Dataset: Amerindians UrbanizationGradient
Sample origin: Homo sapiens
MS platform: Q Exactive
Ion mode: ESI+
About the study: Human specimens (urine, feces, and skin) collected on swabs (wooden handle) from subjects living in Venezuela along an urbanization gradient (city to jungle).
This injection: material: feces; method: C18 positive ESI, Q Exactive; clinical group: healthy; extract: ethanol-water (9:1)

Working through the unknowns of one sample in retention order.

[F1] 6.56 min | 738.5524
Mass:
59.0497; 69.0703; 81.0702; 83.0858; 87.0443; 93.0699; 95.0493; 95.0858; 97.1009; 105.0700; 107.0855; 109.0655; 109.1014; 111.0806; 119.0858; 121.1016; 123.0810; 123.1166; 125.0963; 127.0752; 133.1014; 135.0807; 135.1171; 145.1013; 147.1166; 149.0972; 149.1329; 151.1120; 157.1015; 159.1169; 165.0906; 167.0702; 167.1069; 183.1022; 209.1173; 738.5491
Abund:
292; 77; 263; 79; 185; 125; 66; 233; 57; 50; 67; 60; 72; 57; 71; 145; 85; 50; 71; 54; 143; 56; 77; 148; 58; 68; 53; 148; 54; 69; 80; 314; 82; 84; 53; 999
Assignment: Tentatively the lipid HexCer 34:1;O3 (C40H77NO9, [M+Na]+). This ion alone may not settle the call.
Peak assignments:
59.0497 C3H7O+
69.0703 C5H9+
81.0702 C6H9+
83.0858 C6H11+
87.0443 C4H7O2+
93.0699 C7H9+
95.0493 C6H7O+
95.0858 C7H11+
97.1009 C7H13+
105.0700 C8H9+
107.0855 C8H11+
109.0655 C7H9O+
109.1014 C8H13+
111.0806 C7H11O+
119.0858 C9H11+
123.0810 C8H11O+
123.1166 C9H15+
125.0963 C8H13O+
127.0752 C7H11O2+
135.0807 C9H11O+
135.1171 C10H15+
145.1013 C11H13+
147.1166 C11H15+
149.0972 C10H13O+
149.1329 C11H17+
151.1120 C10H15O+
157.1015 C12H13+
159.1169 C12H15+
165.0906 C10H13O2+
167.0702 C9H11O3+
167.1069 C10H15O2+
183.1022 C10H15O3+
209.1173 C12H17O3+
738.5491 C40H77NNaO9+ (precursor)

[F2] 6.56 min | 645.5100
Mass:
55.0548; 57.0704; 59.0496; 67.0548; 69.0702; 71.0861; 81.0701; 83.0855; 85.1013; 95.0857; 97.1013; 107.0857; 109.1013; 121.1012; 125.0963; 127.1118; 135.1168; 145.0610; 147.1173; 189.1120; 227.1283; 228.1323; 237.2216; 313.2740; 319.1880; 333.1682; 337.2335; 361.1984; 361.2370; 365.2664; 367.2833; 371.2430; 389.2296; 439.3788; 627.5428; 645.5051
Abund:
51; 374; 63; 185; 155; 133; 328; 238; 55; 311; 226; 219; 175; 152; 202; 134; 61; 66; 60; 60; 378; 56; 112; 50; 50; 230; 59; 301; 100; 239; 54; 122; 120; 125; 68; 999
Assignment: Tentative composition C40H69O6+.
Peak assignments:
55.0548 C4H7+
57.0704 C4H9+
59.0496 C3H7O+
67.0548 C5H7+
69.0702 C5H9+
71.0861 C5H11+
81.0701 C6H9+
83.0855 C6H11+
85.1013 C6H13+
95.0857 C7H11+
97.1013 C7H13+
107.0857 C8H11+
109.1013 C8H13+
125.0963 C8H13O+
127.1118 C8H15O+
135.1168 C10H15+
147.1173 C11H15+
189.1120 C9H17O4+
227.1283 C12H19O4+
237.2216 C16H29O+
313.2740 C19H37O3+
333.1682 C19H25O5+
361.2370 C22H33O4+
367.2833 C22H39O4+
371.2430 C20H35O6+
439.3788 C27H51O4+
645.5051 C40H69O6+ (precursor)

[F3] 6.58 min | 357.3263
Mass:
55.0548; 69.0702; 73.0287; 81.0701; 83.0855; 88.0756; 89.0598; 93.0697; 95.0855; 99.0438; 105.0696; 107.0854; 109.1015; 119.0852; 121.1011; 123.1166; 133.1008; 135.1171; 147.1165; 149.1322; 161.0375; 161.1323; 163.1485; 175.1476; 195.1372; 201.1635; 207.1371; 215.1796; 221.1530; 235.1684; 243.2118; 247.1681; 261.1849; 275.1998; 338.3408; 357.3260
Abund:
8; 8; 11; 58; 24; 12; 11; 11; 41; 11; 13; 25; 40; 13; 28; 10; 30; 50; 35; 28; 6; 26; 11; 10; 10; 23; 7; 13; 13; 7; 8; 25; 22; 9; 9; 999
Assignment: Likely Conessine, CC1C2CCC3C4CC=C5CC(N(C)C)CCC5(C)C4CCC32CN1C (C24H40N2, [M+H]+).
Peak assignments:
55.0548 C4H7+
69.0702 C5H9+
81.0701 C6H9+
83.0855 C6H11+
93.0697 C7H9+
95.0855 C7H11+
105.0696 C8H9+
107.0854 C8H11+
109.1015 C8H13+
119.0852 C9H11+
123.1166 C9H15+
135.1171 C10H15+
147.1165 C11H15+
149.1322 C11H17+
161.1323 C12H17+
163.1485 C12H19+
175.1476 C13H19+
201.1635 C15H21+
215.1796 C16H23+
243.2118 C18H27+
357.3260 C24H41N2+ (precursor)
Structure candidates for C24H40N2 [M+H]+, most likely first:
73% Conessine, CC1C2CCC3C4CC=C5CC(N(C)C)CCC5(C)C4CCC32CN1C
7% CN1CC2CCC3C4(C)CC=C5CC(N(C)C)CCC5(C)C4CCC23C1
3% CC1NCC23CCC4C5(C)CCC(N(C)C)CC5=CCC4(C)C2CCC13
17% something else

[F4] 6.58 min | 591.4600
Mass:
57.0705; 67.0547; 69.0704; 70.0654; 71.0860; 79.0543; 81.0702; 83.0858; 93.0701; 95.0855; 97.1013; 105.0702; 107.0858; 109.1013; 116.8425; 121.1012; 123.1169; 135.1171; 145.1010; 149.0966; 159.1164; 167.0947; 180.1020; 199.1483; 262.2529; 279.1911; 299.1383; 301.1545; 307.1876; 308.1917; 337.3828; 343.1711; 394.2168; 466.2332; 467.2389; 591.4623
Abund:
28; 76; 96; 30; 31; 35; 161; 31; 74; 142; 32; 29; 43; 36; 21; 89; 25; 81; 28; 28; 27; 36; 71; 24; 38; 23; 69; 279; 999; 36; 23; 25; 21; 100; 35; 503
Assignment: By mass alone: 135.1171 C10H15+, 95.0855 C7H11+, 93.0701 C7H9+, 81.0702 C6H9+, 69.0704 C5H9+, 67.0547 C5H7+.

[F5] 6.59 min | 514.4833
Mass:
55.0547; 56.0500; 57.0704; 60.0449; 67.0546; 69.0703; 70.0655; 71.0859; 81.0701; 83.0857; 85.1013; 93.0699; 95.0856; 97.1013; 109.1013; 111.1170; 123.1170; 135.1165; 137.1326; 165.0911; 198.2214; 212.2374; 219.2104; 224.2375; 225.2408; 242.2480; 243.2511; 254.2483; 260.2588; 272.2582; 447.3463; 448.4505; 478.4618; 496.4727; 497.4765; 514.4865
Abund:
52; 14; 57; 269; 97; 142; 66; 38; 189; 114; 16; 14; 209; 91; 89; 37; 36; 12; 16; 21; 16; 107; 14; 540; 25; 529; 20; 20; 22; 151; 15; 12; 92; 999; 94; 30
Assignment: Tentatively the lipid Cer 31:0;O3 (C31H63NO4, [M+H]+).
Peak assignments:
55.0547 C4H7+
57.0704 C4H9+
60.0449 C2H6NO+
67.0546 C5H7+
69.0703 C5H9+
70.0655 C4H8N+
81.0701 C6H9+
83.0857 C6H11+
95.0856 C7H11+
97.1013 C7H13+
109.1013 C8H13+
212.2374 C14H30N+
224.2375 C15H30N+
242.2480 C15H32NO+
272.2582 C16H34NO2+
478.4618 C31H60NO2+ (2 H2O lost)
496.4727 C31H62NO3+ (H2O lost)
514.4865 C31H64NO4+ (precursor)

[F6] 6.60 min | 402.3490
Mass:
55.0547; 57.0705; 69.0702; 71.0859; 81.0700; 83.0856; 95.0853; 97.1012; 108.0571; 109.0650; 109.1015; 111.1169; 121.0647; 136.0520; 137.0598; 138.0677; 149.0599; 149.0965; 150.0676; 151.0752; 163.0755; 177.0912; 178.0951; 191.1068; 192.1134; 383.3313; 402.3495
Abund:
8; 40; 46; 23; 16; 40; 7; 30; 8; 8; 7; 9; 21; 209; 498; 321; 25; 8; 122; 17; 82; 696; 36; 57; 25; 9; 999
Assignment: By mass alone: 83.0856 C6H11+, 69.0702 C5H9+, 57.0705 C4H9+. Candidate ion formulas, none certain: C23H49NO2P+ 0.10.

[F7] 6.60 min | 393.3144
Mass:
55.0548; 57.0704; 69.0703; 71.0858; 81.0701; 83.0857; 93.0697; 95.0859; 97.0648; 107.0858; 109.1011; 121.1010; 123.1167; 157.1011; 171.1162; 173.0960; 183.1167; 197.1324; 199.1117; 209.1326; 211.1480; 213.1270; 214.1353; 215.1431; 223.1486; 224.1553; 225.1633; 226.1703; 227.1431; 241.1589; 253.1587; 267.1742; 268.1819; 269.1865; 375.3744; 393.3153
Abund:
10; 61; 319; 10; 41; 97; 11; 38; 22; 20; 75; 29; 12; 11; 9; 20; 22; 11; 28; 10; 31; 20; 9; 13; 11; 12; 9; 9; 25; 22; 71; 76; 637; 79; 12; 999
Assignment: [M+H]+ of C28H40O; best candidate, uncertain: Ergosta-4,6,8(14),22-tetraen-3-one, CC(C)C(C)C=CC(C)C1CCC2=C3C=CC4=CC(=O)CCC4(C)C3CCC21C.
Peak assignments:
57.0704 C4H9+
69.0703 C5H9+
81.0701 C6H9+
83.0857 C6H11+
95.0859 C7H11+
109.1011 C8H13+
199.1117 C14H15O+
211.1480 C16H19+
253.1587 C18H21O+
267.1742 C19H23O+
268.1819 C19H24O+•
393.3153 C28H41O+ (precursor)
Structure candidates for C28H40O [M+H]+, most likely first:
68% Ergosta-4,6,8(14),22-tetraen-3-one, CC(C)C(C)C=CC(C)C1CCC2=C3C=CC4=CC(=O)CCC4(C)C3CCC21C
32% something else

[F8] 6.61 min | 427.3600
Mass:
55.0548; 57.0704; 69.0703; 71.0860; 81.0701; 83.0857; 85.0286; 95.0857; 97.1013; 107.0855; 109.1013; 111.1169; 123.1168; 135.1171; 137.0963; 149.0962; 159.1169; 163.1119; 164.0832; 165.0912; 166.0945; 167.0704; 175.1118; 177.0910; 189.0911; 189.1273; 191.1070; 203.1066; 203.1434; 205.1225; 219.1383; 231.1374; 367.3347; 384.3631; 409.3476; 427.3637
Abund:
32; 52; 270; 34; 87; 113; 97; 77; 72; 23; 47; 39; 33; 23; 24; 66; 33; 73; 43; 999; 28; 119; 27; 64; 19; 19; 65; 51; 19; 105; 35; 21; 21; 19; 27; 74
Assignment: Tentatively CC(C)=CCCC(C)=CCCC(C)CCCC1(C)CCc2c(C)c(O)c(C)c(C)c2O1 or a related isomer (C29H46O2, [M+H]+).
Peak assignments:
57.0704 C4H9+
69.0703 C5H9+
81.0701 C6H9+
83.0857 C6H11+
85.0286 C4H5O2+
95.0857 C7H11+
97.1013 C7H13+
109.1013 C8H13+
149.0962 C10H13O+
163.1119 C11H15O+
165.0912 C10H13O2+
177.0910 C11H13O2+
191.1070 C12H15O2+
203.1066 C13H15O2+
205.1225 C13H17O2+
Structure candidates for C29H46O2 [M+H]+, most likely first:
30% CC(C)=CCCC(C)=CCCC(C)CCCC1(C)CCc2c(C)c(O)c(C)c(C)c2O1
70% something else
